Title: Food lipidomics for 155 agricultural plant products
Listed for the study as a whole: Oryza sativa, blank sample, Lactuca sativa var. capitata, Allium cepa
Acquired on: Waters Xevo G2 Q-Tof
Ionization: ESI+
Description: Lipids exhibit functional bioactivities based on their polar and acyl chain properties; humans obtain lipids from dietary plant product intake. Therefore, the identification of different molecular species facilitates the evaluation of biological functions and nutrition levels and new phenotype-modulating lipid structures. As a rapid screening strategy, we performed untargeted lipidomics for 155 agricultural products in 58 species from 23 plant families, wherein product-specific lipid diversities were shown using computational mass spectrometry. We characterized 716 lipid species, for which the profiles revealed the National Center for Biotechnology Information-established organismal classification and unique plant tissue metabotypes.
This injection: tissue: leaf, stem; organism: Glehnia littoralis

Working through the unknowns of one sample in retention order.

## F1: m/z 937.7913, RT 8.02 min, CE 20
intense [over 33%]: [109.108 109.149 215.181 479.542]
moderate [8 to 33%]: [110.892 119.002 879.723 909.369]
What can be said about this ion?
Tentative composition C59H105N2O6+. Another ion of the same compound would help confirm this.

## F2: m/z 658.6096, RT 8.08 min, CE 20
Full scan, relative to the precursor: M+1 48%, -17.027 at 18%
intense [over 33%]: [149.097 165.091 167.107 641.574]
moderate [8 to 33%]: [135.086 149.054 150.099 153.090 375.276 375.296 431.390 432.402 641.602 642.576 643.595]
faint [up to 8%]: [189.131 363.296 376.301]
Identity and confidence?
Ion formula C43H80NO3+; adduct and structure open. This scan alone may not settle the call.

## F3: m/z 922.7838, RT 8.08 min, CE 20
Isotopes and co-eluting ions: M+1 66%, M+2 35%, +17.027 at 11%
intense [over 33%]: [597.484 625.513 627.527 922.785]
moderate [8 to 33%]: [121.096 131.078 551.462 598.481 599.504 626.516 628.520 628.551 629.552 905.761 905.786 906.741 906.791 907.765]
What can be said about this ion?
Main product ions: 905.761 C59H101O6+, 599.504 C39H67O4+, 598.481 C38H64NO4+, 597.484 C39H65O4+. Ion formula C59H104NO6+; adduct and structure open.

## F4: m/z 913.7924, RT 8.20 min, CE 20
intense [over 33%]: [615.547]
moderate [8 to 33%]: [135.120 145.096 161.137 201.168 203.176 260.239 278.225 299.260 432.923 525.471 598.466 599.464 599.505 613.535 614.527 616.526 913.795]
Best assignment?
Tentative composition C57H105N2O6+. Another ion of the same compound would help confirm this.

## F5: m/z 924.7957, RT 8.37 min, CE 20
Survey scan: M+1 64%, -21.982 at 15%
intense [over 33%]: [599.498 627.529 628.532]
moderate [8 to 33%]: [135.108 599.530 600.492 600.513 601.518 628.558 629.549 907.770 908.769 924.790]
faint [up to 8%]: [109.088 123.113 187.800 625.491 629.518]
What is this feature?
Ion formula C59H106NO6+; adduct and structure open. This scan alone may not settle the call.

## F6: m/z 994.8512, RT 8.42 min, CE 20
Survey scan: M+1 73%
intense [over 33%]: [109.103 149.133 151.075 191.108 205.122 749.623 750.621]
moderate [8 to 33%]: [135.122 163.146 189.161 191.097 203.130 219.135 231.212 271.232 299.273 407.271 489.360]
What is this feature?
By mass alone: 149.133 C11H17+.

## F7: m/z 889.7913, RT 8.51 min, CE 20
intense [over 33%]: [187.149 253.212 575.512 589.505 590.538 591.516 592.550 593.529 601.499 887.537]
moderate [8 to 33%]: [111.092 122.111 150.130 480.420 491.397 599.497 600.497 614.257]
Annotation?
Tentative composition C55H105N2O6+. Another ion of the same compound would help confirm this.

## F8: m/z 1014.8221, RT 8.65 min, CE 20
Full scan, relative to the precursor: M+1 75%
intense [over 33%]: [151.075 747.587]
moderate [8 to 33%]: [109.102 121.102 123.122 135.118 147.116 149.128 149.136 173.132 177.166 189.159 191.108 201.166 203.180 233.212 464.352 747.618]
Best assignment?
By mass alone: 173.132 C13H17+, 149.128 C6H17N2O2+, 135.118 C10H15+, 109.102 C8H13+.

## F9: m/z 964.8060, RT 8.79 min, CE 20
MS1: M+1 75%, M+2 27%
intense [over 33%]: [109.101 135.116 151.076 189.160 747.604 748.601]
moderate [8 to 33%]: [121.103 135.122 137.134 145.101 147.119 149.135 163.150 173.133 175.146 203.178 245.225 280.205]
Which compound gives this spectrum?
Tentative composition C58H111NO7P+. This scan alone may not settle the call.

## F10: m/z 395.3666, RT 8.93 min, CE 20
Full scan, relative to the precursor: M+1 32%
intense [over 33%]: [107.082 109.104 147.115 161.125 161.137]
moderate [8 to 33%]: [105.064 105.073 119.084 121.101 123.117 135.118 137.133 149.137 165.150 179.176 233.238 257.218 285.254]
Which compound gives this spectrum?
Peaks explained: 137.133 C10H17+, 135.118 C10H15+, 123.117 C9H15+, 119.084 C9H11+. Tentative composition C29H47+. May be an in-source fragment. Much of the strong signal is not assigned to this ion.

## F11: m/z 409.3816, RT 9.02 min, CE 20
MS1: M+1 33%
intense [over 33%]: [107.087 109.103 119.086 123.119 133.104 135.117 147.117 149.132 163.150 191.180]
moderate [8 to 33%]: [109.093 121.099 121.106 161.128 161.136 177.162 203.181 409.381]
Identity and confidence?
Ion formula C30H49+; adduct and structure open. May be an in-source fragment. Much of the strong signal is not assigned to this ion.

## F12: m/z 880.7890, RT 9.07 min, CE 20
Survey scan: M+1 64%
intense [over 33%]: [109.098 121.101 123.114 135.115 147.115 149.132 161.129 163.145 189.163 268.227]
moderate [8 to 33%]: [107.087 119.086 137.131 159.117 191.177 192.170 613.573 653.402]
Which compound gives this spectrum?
By mass alone: 159.117 C12H15+, 149.132 C11H17+, 119.086 C9H11+.

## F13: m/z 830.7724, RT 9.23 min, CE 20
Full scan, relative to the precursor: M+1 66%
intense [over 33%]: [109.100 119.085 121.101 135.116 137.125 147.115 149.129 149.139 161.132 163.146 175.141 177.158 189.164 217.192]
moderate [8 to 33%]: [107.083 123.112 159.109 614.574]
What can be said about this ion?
Fragment formulas: 189.164 C14H21+, 161.132 C12H17+, 135.116 C10H15+, 109.100 C8H13+. Tentative composition C57H100NO2+. Much of the strong signal is not assigned to this ion.

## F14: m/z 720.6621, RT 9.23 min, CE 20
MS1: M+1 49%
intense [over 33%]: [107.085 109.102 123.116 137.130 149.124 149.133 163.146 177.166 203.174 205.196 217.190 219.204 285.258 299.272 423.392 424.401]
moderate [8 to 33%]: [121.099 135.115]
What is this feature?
Ion formula C49H86NO2+; adduct and structure open. This scan alone may not settle the call. Much of the strong signal is not assigned to this ion.

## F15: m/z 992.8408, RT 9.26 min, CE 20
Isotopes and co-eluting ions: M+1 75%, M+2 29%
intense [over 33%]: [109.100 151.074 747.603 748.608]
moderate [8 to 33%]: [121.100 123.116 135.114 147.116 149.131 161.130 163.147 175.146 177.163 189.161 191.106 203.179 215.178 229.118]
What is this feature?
By mass alone: 123.116 C9H15+.
